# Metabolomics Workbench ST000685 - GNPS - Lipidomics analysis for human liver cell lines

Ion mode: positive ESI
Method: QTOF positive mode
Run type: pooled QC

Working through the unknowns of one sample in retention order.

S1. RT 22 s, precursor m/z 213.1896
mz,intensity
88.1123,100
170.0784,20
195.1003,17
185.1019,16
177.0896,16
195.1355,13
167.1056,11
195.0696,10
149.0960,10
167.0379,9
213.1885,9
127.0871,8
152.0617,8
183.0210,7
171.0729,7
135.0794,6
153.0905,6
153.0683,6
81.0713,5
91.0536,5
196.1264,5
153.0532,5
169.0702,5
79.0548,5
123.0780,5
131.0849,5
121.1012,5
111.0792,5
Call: No confident match or formula.

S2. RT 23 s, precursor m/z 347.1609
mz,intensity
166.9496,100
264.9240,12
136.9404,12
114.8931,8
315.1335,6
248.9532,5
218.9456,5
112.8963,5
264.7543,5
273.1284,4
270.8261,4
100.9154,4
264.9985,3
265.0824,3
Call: Best ion formula, uncertain: C18H23N2O5+. The call may need more than this one scan. Much of the strong signal is not assigned to this ion.

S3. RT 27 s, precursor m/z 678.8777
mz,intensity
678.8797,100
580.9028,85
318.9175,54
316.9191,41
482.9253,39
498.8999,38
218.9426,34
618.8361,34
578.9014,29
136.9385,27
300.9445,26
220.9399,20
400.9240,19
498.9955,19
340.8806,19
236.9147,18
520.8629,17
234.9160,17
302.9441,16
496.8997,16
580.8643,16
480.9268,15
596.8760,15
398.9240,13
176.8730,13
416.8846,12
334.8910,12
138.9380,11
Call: Likely inorganic or metal-containing ion.

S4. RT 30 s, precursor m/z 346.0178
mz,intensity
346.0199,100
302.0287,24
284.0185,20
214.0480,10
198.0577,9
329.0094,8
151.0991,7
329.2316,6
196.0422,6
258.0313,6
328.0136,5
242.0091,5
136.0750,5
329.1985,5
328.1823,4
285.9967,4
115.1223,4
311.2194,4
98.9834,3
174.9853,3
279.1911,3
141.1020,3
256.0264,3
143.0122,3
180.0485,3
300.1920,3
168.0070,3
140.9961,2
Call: Precursor loses C2H4O2 to 285.9967. Small ions: 115.1223 C6H15N2+.

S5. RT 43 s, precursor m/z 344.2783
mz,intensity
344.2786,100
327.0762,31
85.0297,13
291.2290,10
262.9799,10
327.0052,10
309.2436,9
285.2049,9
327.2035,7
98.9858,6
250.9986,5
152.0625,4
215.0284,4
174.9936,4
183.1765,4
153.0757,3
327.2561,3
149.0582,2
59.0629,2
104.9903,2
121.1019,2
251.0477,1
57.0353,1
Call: Best ion formula, uncertain: C19H38NO4+.

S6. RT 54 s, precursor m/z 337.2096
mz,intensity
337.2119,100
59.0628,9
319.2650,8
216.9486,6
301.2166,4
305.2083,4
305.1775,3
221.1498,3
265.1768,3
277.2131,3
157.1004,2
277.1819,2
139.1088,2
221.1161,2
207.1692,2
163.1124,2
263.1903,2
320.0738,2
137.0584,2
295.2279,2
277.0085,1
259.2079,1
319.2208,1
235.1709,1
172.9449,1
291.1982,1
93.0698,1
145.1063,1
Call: Small ions: 157.1004 C12H13+, 93.0698 C7H9+.

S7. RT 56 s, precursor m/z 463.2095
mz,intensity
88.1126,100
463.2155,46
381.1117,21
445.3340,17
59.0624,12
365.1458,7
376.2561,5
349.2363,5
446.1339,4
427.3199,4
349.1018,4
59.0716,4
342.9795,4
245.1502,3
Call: Small ions: 88.1126 C5H14N+.

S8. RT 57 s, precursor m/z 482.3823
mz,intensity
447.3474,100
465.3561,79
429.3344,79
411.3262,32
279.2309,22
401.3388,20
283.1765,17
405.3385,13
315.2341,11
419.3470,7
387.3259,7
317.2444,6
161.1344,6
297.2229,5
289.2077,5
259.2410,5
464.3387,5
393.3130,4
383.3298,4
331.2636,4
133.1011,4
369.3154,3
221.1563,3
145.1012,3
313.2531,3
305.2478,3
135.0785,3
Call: Ion C28H52NO5+, likely [M+NH4]+ of C28H48O5; structure open.
Fragment ions: m/z 259.2410 C19H31+ | m/z 279.2309 C18H31O2+ | m/z 283.1765 C15H25NO4+• | m/z 383.3298 C27H43O+ loss of CH9NO4 | m/z 387.3259 C26H43O2+ loss of C2H9NO3 | m/z 393.3130 C28H41O+ loss of H11NO4 | m/z 401.3388 C27H45O2+ loss of CH7NO3 | m/z 411.3262 C28H43O2+ loss of H9NO3 | m/z 429.3344 C28H45O3+ loss of 2 H2O + NH3 | m/z 447.3474 C28H47O4+ loss of H2O + NH3 | m/z 465.3561 C28H49O5+ loss of NH3

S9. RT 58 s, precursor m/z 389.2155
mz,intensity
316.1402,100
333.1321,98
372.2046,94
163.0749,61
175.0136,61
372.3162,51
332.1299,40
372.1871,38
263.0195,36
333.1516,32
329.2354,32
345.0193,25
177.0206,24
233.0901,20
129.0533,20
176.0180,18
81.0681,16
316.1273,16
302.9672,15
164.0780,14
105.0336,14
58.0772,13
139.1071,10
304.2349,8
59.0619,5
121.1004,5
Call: Precursor loses NH3 to 372.1871, C4H8 to 333.1516.

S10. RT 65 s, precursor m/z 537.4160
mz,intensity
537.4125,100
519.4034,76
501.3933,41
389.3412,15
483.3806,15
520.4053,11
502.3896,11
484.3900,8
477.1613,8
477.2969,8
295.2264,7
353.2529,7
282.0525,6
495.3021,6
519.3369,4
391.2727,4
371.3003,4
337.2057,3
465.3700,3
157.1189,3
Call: Best ion formula, uncertain: C32H57O6+.
Fragment ions: m/z 295.2264 C18H31O3+ | m/z 389.3412 C26H45O2+ | m/z 465.3700 C32H49O2+ loss of H8O4 | m/z 483.3806 C32H51O3+ loss of 3 H2O | m/z 484.3900 C32H52O3+• | m/z 501.3933 C32H53O4+ loss of 2 H2O | m/z 519.4034 C32H55O5+ loss of H2O | m/z 537.4125 C32H57O6+ (precursor)

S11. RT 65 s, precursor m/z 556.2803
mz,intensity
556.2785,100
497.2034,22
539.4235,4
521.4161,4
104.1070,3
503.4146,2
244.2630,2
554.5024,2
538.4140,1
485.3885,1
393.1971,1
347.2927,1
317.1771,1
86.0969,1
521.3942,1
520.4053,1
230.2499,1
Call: Precursor loses C3H9N to 497.2034. Small ions: 104.1070 C5H14NO+.

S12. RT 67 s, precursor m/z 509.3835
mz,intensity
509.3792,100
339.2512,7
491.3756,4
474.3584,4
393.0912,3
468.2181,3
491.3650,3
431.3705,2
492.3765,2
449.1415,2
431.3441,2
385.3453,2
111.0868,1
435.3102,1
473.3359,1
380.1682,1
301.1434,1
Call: Best ion formula, uncertain: C30H53O6+.

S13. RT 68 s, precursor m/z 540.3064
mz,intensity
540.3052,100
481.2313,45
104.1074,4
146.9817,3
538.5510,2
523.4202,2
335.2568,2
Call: Ion C26H48NNaO7P+, likely [M+Na]+ of C26H48NO7P; structure open. Class: Glycerophospholipids.
Fragment ions: m/z 104.1074 C5H14NO+ | m/z 146.9817 C2H5NaO4P+ | m/z 481.2313 C23H39NaO7P+ loss of C3H9N | m/z 540.3052 C26H48NNaO7P+ (precursor)

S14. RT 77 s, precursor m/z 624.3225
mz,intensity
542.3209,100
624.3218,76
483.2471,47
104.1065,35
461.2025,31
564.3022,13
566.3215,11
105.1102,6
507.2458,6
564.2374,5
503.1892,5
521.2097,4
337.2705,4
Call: Precursor loses C2H4O2 to 564.3022. Small ions: 104.1065 C5H14NO+. Possible markers: 104.1065 (choline).

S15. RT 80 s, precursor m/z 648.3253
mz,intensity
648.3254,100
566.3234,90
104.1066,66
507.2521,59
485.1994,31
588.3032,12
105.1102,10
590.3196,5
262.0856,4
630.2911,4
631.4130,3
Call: Precursor loses C2H4O2 to 588.3032. Small ions: 104.1066 C5H14NO+. Possible markers: 104.1066 (choline).
